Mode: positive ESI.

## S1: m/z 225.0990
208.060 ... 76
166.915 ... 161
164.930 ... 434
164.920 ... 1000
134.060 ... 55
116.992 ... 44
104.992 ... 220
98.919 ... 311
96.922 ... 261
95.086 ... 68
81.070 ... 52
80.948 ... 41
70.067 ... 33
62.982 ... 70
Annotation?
Likely inorganic or metal-containing ion. This scan alone may not settle the call. Estimated probability 0.78. tR 0.4 min.

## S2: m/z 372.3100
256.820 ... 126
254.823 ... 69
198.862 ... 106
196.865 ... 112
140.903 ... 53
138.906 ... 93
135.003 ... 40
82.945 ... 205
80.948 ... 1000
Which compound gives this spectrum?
Best ion formula, uncertain: C21H42NO4+. This scan alone may not settle the call. Much of the strong signal is not assigned to this ion. tR 0.4 min.

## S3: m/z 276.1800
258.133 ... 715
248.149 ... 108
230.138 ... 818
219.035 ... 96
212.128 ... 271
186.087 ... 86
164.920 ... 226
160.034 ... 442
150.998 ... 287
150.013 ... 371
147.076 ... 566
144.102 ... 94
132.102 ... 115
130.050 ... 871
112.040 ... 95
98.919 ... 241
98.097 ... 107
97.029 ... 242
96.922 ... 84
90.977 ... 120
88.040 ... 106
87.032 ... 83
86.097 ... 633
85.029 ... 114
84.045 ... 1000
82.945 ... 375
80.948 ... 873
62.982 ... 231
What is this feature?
Likely inorganic or metal-containing ion. This scan alone may not settle the call. Estimated probability 0.78. tR 0.4 min.

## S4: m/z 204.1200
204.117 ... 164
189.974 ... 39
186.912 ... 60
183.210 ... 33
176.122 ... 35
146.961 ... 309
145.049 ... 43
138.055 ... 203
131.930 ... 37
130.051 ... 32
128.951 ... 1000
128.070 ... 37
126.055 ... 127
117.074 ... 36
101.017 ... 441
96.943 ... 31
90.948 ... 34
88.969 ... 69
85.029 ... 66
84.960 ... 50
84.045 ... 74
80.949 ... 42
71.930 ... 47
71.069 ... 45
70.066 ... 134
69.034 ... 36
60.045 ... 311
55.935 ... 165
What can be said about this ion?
Likely inorganic or metal-containing ion. This scan alone may not settle the call. Estimated probability 0.78. tR 0.4 min.

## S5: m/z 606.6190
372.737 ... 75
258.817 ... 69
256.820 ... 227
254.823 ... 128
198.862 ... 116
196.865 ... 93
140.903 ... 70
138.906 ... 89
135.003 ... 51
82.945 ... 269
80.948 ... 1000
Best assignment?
Likely inorganic or metal-containing ion. Estimated probability 0.80. tR 0.4 min.

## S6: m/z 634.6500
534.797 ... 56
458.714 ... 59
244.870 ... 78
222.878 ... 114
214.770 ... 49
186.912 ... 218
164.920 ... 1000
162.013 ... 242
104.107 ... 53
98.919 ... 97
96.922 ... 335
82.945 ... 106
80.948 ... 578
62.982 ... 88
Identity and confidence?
Likely inorganic or metal-containing ion. Estimated probability 0.80. tR 0.4 min.

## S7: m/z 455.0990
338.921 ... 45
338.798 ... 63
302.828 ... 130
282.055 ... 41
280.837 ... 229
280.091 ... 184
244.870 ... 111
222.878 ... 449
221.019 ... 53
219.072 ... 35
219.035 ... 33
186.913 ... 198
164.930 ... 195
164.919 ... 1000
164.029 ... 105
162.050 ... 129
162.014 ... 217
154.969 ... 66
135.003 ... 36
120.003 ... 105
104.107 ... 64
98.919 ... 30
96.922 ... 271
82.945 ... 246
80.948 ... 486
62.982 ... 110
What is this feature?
Likely inorganic or metal-containing ion. This scan alone may not settle the call. Estimated probability 0.76. tR 0.4 min.

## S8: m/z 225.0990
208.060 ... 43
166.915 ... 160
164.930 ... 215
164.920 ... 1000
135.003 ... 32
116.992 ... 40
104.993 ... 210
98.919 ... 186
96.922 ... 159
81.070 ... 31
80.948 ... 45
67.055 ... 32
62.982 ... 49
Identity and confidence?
Likely inorganic or metal-containing ion. This scan alone may not settle the call. Estimated probability 0.78. tR 0.4 min.

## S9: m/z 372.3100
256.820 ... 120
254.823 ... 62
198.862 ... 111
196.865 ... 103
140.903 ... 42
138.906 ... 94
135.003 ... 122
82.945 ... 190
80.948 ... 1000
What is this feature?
Best ion formula, uncertain: C21H42NO4+. This scan alone may not settle the call. Much of the strong signal is not assigned to this ion. tR 0.4 min.

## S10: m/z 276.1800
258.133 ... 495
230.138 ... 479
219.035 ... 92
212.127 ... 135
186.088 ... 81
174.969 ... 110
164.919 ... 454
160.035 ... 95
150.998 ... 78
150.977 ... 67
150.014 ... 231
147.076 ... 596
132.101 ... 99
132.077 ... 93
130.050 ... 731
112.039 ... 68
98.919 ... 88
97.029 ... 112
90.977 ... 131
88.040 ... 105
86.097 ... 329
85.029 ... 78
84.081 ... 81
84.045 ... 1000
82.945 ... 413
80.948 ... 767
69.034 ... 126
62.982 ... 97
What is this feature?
Likely inorganic or metal-containing ion. This scan alone may not settle the call. Estimated probability 0.78. tR 0.4 min.

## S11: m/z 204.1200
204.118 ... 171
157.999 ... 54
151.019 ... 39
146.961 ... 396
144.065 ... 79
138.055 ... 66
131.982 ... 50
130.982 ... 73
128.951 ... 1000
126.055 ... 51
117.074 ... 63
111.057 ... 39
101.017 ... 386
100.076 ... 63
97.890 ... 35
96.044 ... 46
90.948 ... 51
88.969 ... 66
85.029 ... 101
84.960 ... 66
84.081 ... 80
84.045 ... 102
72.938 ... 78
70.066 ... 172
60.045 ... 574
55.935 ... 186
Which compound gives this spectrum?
Likely inorganic or metal-containing ion. This scan alone may not settle the call. Estimated probability 0.78. tR 0.4 min.

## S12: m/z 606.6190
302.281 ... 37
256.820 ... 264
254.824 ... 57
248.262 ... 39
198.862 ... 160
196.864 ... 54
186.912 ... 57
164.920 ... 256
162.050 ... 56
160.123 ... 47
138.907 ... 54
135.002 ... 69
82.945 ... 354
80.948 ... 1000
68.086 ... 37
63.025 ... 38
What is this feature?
Likely inorganic or metal-containing ion. Estimated probability 0.80. tR 0.4 min.

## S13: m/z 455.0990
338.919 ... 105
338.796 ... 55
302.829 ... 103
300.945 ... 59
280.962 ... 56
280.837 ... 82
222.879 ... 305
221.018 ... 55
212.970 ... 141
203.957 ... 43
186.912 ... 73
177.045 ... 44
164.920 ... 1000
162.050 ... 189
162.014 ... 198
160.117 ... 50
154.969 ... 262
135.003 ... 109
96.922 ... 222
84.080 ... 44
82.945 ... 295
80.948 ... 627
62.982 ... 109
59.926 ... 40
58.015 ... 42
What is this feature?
Likely inorganic or metal-containing ion. This scan alone may not settle the call. Estimated probability 0.77. tR 0.4 min.

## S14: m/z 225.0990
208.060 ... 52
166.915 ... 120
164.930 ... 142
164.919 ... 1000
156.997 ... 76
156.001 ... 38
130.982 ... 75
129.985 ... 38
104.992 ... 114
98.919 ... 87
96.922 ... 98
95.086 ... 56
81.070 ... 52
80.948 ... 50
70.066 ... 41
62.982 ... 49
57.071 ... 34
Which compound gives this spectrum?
Likely inorganic or metal-containing ion. This scan alone may not settle the call. Estimated probability 0.78. tR 0.4 min.

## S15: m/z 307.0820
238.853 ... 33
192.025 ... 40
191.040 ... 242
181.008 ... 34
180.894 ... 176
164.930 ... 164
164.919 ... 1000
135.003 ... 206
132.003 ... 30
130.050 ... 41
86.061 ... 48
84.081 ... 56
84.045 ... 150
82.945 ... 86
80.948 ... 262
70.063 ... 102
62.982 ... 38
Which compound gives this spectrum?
Low-mass fragments fit 84.081 C5H10N+, 84.045 C4H6NO+. No confident formula. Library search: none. tR 0.4 min.

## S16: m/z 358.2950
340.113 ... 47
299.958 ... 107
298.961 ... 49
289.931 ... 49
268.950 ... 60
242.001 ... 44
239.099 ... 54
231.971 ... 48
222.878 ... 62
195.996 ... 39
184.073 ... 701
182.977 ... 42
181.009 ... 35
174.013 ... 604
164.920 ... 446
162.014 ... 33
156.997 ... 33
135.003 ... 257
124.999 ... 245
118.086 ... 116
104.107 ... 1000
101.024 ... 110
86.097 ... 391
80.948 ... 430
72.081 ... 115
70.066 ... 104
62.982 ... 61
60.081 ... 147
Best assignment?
Low-mass fragments fit 118.086 C5H12NO2+, 104.107 C5H14NO+, 86.097 C5H12N+, 72.081 C4H10N+, 60.081 C3H10N+. No confident formula. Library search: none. tR 0.4 min.

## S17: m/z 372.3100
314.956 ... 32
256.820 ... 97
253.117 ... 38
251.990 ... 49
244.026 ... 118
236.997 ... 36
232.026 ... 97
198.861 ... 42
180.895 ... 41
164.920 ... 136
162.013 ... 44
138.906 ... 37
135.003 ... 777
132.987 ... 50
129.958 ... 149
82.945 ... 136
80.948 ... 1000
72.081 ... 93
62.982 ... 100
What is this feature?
Best ion formula, uncertain: C21H42NO4+. This scan alone may not settle the call. Much of the strong signal is not assigned to this ion. tR 0.4 min.

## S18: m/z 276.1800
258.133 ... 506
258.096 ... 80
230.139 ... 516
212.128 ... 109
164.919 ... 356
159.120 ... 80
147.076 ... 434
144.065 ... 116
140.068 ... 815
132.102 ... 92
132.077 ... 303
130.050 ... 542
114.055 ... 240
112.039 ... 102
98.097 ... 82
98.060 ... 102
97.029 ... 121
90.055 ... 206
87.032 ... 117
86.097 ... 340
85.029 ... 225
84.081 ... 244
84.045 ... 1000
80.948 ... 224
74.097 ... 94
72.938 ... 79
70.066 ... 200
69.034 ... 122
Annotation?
Likely inorganic or metal-containing ion. This scan alone may not settle the call. Estimated probability 0.78. tR 0.4 min.

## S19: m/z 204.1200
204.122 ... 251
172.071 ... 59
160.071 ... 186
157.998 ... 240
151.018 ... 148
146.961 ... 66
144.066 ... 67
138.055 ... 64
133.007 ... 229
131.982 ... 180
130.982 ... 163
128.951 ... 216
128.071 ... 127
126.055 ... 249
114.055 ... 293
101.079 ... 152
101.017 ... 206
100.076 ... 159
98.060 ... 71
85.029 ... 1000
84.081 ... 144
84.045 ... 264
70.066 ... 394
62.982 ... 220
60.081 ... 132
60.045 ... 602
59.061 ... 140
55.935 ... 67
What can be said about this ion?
Likely inorganic or metal-containing ion. This scan alone may not settle the call. Estimated probability 0.78. tR 0.4 min.

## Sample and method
Mass spectrometer: Q Exactive
Preparation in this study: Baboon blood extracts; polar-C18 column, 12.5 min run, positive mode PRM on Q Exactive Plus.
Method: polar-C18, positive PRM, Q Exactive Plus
Run type: pooled QC
Dataset: Massive UTEP BB Pos PRM 04192019
Accession: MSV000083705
